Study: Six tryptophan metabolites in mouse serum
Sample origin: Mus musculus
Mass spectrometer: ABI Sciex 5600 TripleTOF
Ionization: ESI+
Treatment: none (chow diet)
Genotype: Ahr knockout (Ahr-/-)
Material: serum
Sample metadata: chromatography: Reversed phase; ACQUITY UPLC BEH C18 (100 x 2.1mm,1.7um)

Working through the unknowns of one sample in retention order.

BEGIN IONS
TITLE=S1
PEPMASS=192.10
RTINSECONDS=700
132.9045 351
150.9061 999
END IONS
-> Likely inorganic or metal-containing ion. This scan alone may not settle the call.

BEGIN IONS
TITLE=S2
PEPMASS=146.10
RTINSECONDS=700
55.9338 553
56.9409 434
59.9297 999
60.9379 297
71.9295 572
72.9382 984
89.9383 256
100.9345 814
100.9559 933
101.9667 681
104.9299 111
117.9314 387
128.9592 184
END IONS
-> Likely inorganic or metal-containing ion.

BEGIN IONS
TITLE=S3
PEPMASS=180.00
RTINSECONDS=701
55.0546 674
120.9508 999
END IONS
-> Likely inorganic or metal-containing ion. This scan alone may not settle the call.

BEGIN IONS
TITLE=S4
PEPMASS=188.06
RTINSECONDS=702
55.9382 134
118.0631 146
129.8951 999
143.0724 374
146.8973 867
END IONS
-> Likely inorganic or metal-containing ion. This scan alone may not settle the call.

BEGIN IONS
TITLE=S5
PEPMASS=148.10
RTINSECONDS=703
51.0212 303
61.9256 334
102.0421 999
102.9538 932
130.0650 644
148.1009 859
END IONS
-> Likely inorganic or metal-containing ion. This scan alone may not settle the call.

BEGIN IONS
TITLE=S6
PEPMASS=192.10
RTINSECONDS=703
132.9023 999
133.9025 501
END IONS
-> Likely inorganic or metal-containing ion. This scan alone may not settle the call.

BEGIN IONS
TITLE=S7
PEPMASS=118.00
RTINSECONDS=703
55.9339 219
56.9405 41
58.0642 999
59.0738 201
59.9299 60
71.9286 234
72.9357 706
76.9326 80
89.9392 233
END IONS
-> Likely inorganic or metal-containing ion.

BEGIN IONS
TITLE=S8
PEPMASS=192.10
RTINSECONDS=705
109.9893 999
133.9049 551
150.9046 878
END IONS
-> Likely inorganic or metal-containing ion. This scan alone may not settle the call.
